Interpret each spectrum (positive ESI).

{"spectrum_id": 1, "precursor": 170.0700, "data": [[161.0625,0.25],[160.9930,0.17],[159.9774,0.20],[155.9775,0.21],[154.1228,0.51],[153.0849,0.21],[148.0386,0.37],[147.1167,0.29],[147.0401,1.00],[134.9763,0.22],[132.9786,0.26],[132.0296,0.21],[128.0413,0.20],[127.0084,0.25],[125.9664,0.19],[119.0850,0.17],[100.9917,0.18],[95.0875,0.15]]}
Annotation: No confident match or formula. RT 122 s.

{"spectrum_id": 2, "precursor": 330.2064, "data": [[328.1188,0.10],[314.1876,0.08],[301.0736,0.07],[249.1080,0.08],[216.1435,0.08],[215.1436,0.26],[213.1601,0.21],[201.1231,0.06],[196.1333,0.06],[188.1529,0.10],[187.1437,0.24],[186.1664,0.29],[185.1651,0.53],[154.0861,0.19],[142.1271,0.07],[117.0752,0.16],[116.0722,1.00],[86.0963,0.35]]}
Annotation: Ion C20H28NO3+, likely [M+H]+ of C20H27NO3; structure open. Some main peaks are unassigned, so the spectrum may be mixed. RT 128 s.

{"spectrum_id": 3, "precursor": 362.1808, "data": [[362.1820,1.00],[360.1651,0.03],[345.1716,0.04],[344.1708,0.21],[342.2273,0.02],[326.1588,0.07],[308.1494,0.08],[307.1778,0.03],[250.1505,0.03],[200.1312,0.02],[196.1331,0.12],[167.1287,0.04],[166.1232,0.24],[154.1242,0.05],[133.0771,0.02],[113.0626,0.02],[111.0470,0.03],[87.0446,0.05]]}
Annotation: Losses from the precursor: H2O to 344.1708, 2 H2O to 326.1588, 3 H2O to 308.1494. Candidate ion formulas, none certain: C16H28NO8+ (score 0.94, explains 48%). Top candidate: [M+H]+ of C16H27NO8. Under C16H28NO8+: peaks explained: 344.1708 C16H26NO7+, 308.1494 C16H22NO5+, 196.1331 C11H18NO2+, 166.1232 C10H16NO+, 87.0446 C4H7O2+. RT 128 s.

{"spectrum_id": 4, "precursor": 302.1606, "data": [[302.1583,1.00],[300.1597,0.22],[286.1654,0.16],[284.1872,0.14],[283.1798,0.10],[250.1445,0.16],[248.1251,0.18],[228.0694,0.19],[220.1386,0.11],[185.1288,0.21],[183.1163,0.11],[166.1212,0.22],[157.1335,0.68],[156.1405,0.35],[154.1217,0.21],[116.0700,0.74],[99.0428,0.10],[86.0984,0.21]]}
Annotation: Fragments with one fitting formula: 157.1335 C8H17N2O+. RT 130 s.

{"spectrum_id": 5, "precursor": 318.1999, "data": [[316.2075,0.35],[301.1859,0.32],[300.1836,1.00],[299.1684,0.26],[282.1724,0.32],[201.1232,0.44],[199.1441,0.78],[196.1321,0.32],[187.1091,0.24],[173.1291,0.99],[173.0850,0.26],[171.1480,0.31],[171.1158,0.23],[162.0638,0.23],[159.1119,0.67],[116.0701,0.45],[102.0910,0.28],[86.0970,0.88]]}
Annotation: Fragments with one fitting formula: 86.0970 C5H12N+. Commonly read as 86.0970 (leucine or isoleucine immonium), though other structures fit. RT 131 s.

{"spectrum_id": 6, "precursor": 242.1756, "data": [[242.1759,1.00,"precursor"],[225.1707,0.12],[224.1654,0.32,"C13H22NO2+ (H2O lost)"],[206.1549,0.07,"C13H20NO+ (2 H2O lost)"],[197.0696,0.02],[196.0903,0.02],[166.1223,0.10,"C10H16NO+ (C3H8O2 lost)"],[154.1212,0.05],[152.1093,0.03],[141.1025,0.03],[138.1329,0.04],[137.0967,0.03,"C9H13O+"],[132.1002,0.03],[129.1015,0.08],[121.0703,0.02],[119.0859,0.04,"C9H11+"],[116.0728,0.05],[86.0967,0.03,"C5H12N+"]]}
Annotation: Ion formula probably C13H24NO3+. RT 132 s.

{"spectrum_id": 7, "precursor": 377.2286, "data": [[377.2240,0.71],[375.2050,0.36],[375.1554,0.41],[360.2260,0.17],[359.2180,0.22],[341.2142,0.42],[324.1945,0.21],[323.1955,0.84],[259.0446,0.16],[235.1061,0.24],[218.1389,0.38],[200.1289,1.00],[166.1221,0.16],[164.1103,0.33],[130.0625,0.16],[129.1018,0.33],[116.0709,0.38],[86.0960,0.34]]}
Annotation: Losses from the precursor: H2O to 359.2180. Fragments with one fitting formula: 116.0709 C5H10NO2+. RT 142 s.

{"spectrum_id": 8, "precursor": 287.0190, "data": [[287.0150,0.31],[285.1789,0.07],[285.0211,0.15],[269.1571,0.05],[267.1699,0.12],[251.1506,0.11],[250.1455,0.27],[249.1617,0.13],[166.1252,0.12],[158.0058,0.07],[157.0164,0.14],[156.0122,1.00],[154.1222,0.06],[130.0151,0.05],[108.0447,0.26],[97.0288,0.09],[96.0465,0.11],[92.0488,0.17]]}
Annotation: Fragments with one fitting formula: 108.0447 C6H6NO+. RT 161 s.

{"spectrum_id": 9, "precursor": 270.1701, "data": [[270.1707,0.34,"precursor"],[251.0789,0.20],[249.1194,0.31],[233.0714,0.05],[227.1059,0.11],[207.0538,0.08],[205.0922,0.11],[196.0903,0.05],[189.0429,0.08],[183.0787,0.10],[174.0731,0.06],[163.0286,0.08],[161.0651,0.09],[155.1269,0.06],[154.1236,1.00,"C9H16NO+"],[145.0193,0.04],[139.0502,0.05],[117.0589,0.04]]}
Annotation: Ion formula probably C14H24NO4+. RT 165 s.

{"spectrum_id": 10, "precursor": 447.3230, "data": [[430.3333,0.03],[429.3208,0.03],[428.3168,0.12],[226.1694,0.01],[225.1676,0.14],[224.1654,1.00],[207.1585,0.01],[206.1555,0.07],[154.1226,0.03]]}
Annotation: Possibly a dimer of the ion at 224.1654. Candidate ion formulas, none certain: C26H43N2O4+ (score 0.28, explains 44%). RT 237 s.

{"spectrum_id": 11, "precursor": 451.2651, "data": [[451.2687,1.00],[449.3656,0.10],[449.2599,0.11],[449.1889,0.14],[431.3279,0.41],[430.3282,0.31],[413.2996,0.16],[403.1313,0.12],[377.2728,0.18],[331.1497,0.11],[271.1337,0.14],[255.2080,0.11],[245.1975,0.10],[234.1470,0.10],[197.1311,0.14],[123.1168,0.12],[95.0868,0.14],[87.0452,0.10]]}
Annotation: Fragments with one fitting formula: 123.1168 C9H15+. RT 244 s.

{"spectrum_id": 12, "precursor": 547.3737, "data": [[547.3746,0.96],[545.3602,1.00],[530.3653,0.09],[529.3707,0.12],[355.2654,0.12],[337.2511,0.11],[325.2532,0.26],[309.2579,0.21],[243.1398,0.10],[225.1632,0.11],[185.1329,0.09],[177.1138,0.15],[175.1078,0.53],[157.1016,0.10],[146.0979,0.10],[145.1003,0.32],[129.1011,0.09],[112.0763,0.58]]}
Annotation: Fragments with one fitting formula: 157.1016 C12H13+, 112.0763 C6H10NO+. RT 259 s.

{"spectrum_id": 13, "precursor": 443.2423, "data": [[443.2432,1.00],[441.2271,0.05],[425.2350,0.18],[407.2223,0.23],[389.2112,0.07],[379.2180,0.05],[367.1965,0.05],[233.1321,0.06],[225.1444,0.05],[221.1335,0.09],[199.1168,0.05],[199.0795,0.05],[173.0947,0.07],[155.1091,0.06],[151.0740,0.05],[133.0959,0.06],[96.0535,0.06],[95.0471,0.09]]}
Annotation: Ion formula C26H35O6+; adduct and structure open. This scan alone may not settle the call. RT 269 s.

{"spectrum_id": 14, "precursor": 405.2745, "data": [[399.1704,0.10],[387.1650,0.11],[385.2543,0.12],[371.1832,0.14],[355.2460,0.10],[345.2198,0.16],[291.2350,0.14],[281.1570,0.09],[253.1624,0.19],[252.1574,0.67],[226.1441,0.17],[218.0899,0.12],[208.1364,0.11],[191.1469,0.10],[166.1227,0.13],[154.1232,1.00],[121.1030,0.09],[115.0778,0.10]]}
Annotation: Fragments with one fitting formula: 166.1227 C10H16NO+, 154.1232 C9H16NO+. RT 280 s.

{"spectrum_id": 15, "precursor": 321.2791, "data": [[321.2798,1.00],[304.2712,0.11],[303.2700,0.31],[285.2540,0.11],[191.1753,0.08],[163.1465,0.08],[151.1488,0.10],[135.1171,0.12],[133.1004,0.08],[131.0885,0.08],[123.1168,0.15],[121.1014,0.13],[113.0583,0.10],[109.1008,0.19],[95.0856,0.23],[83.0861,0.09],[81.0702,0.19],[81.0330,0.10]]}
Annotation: Ion formula C21H37O2+; adduct and structure open. RT 315 s.

{"spectrum_id": 16, "precursor": 320.1415, "data": [[320.1416,1.00,"precursor"],[318.3001,0.01],[304.1254,0.02],[303.1421,0.01],[302.1313,0.08,"C18H21ClNO+ (H2O lost)"],[268.1650,0.02],[267.1620,0.05,"C18H21NO+•"],[206.0377,0.01,"C11H9ClNO+"],[180.1380,0.02,"C11H18NO+"],[169.0228,0.02],[168.0299,0.02],[167.0258,0.09,"C9H8ClO+"],[155.1270,0.02],[154.1229,0.15,"C9H16NO+"],[141.0276,0.03],[139.0316,0.12,"C8H8Cl+"],[137.0959,0.02,"C9H13O+"],[81.0349,0.01]]}
Annotation: Ion formula probably C18H23ClNO2+. RT 338 s.

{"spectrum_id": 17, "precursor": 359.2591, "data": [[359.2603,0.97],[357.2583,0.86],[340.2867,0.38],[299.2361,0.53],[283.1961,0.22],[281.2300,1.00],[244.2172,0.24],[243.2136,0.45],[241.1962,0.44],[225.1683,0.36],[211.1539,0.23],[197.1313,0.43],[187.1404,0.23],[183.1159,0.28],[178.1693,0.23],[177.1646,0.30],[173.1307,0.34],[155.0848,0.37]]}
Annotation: No confident match or formula. RT 343 s.

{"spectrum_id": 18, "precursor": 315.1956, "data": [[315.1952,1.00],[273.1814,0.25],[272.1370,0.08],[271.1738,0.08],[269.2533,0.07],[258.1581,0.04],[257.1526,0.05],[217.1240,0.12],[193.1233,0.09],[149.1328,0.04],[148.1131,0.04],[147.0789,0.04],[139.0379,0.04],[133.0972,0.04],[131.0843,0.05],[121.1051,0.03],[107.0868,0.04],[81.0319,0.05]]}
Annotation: Ion formula probably C20H27O3+. RT 354 s.

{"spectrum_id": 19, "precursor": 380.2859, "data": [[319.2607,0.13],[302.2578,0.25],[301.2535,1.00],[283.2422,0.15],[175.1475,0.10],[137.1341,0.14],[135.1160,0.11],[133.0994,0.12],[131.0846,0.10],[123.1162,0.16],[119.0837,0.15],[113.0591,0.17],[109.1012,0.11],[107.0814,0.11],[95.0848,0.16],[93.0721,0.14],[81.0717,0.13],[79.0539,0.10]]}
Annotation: Fragments with one fitting formula: 109.1012 C8H13+, 107.0814 C3H11N2O2+, 79.0539 C6H7+. RT 358 s.

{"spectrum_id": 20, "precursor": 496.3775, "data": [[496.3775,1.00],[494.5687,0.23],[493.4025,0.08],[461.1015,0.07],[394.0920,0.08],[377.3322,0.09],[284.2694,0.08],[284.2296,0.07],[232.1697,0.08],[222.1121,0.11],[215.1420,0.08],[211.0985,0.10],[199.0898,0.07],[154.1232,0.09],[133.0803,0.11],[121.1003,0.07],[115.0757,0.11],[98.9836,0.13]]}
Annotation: Fragments with one fitting formula: 154.1232 C9H16NO+, 115.0757 C6H11O2+. RT 464 s.

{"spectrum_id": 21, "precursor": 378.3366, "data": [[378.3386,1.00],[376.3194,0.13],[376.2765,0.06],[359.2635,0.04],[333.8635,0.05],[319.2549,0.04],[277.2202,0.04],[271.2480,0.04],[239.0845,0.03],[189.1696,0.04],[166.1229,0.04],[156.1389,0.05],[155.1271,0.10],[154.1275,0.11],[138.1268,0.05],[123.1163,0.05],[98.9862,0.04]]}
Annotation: Ion formula probably C24H44NO2+. This scan alone may not settle the call. RT 471 s.

{"spectrum_id": 22, "precursor": 364.3205, "data": [[364.3233,0.25,"precursor"],[349.3256,0.04],[346.3055,0.04],[305.2855,0.30,"C21H37O+ (C2H5NO lost)"],[211.2095,0.03],[193.1416,0.04],[184.0404,0.04],[166.1177,0.04],[165.1691,0.06],[155.1294,0.07],[154.1233,1.00,"C9H16NO+"],[133.1009,0.05,"C10H13+"],[119.0858,0.04,"C9H11+"],[115.0543,0.03],[111.1195,0.08],[102.0961,0.04],[97.1025,0.04],[95.0883,0.10]]}
Annotation: Ion formula probably C23H42NO2+. RT 473 s.

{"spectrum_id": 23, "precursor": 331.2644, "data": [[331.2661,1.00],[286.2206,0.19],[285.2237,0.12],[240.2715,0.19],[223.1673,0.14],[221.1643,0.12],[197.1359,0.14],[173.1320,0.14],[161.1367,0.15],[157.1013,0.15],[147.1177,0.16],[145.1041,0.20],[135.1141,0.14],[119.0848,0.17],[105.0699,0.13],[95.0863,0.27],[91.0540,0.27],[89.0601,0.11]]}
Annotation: Losses from the precursor: C2H6O to 285.2237. Fragments with one fitting formula: 157.1013 C12H13+, 105.0699 C8H9+, 95.0863 C7H11+, 91.0540 C7H7+, 89.0601 C4H9O2+. Commonly read as 91.0540 (benzyl or tropylium), 89.0601 (polyethylene glycol unit), though other structures fit. RT 476 s.

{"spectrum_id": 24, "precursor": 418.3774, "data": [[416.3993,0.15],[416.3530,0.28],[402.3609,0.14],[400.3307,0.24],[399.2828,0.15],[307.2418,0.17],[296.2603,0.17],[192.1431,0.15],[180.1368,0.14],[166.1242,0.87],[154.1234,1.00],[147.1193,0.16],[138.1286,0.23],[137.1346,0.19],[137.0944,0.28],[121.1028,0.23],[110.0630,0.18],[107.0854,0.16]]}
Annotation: Fragments with one fitting formula: 154.1234 C9H16NO+, 107.0854 C8H11+. RT 496 s.

{"spectrum_id": 25, "precursor": 492.4055, "data": [[492.4038,0.12,"precursor"],[433.3366,0.06],[381.3556,0.03],[313.3023,0.11],[312.2975,0.61],[311.2945,1.00,"C20H39O2+"],[309.3020,0.03],[284.1491,0.04],[227.2018,0.05,"C14H27O2+"],[196.1349,0.14],[195.1123,0.04],[177.1096,0.03],[155.1302,0.05],[154.1220,0.23,"C9H16NO+"],[127.0766,0.04,"C7H11O2+"],[95.0892,0.03],[95.0728,0.04],[83.0878,0.04]]}
Annotation: Ion formula probably C30H54NO4+. RT 504 s.

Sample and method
Sample origin: Homo sapiens
Acquired on: maXis impact HD
Sample: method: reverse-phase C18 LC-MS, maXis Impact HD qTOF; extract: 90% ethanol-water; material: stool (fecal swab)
Data set: American Gut Phase 1 - Metabolomics
